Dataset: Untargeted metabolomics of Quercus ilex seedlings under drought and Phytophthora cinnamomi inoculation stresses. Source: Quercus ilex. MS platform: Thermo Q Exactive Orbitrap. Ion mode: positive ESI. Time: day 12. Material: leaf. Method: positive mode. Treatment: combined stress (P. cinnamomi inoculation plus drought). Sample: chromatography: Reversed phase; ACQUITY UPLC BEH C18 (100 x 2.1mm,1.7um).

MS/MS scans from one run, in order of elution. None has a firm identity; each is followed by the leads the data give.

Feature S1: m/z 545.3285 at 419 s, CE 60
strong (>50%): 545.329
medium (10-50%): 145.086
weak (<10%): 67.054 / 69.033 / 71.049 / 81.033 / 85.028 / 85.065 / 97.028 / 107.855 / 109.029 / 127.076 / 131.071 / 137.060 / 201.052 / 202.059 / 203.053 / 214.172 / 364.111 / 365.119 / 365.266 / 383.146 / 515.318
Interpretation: Mass differences fit CH2O to 515.318, C6H12O6 to 365.266. Low-mass fragments fit 145.086 C7H13O3+, 137.060 C8H9O2+, 127.076 C7H11O2+, 97.028 C5H5O2+, 85.065 C5H9O+, 85.028 C4H5O2+, 81.033 C5H5O+, 71.049 C4H7O+, 69.033 C4H5O+, 67.054 C5H7+. Formula candidates: C26H50NaO10+, score 0.46.

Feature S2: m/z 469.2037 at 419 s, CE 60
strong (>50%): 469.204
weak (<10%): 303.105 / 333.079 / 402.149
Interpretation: Ion formula probably C21H34NaO10+. Estimated probability 0.54.
Peaks:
m/z 303.105 C11H20NaO8+
m/z 333.079 C11H18NaO10+
m/z 469.204 C21H34NaO10+ precursor

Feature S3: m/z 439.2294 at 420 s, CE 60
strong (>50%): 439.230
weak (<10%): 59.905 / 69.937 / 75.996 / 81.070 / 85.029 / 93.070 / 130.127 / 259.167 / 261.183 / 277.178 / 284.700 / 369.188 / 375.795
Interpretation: Ion formula probably C21H36NaO8+. A better scan would help confirm this. Estimated probability 0.73.
Peaks:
m/z 81.070 C6H9+
m/z 85.029 C4H5O2+
m/z 93.070 C7H9+
m/z 259.167 C15H24NaO2+
m/z 261.183 C15H26NaO2+
m/z 277.178 C15H26NaO3+
m/z 369.188 C17H30NaO7+ (C4H6O lost)
m/z 439.230 C21H36NaO8+ precursor

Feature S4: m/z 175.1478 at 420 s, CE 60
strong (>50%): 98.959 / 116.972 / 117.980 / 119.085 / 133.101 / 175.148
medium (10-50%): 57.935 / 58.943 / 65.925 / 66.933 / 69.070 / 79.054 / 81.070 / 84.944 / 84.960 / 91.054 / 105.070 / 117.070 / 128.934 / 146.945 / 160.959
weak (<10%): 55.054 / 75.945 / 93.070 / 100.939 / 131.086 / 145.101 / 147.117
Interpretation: Ion formula probably C13H19+. Much of the strong signal is not assigned to this ion.

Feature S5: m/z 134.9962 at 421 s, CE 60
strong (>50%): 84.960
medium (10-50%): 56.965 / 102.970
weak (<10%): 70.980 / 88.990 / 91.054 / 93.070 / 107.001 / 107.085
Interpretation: Likely calcium adduct ion: CaC2H7O4+. Estimated probability 0.78.

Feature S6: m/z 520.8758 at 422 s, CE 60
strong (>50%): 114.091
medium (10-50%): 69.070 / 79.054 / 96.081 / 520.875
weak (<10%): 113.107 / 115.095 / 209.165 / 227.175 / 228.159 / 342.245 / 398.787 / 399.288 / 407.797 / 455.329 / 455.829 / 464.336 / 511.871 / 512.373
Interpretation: Reads as multiply charged ion. Another ion of the same compound would help confirm this. Estimated probability 0.90.

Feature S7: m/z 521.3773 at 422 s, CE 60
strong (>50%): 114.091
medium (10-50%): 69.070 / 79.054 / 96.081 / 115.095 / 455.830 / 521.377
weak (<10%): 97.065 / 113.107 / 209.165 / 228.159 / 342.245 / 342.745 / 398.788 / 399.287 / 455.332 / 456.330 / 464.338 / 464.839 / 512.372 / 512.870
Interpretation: Low-mass fragments fit 114.091 C6H12NO+, 113.107 C6H13N2+, 96.081 C6H10N+, 79.054 C6H7+, 69.070 C5H9+.

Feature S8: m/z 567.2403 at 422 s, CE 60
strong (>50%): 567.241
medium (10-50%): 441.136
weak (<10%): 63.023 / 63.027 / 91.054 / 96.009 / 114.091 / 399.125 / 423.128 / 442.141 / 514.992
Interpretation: Ion C26H40NaO12+, likely [M+Na]+ of C26H40O12; structure open. Estimated probability 0.80.
Peaks:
m/z 63.023 C5H3+
m/z 91.054 C7H7+
m/z 441.136 C18H26NaO11+
m/z 567.241 C26H40NaO12+ precursor
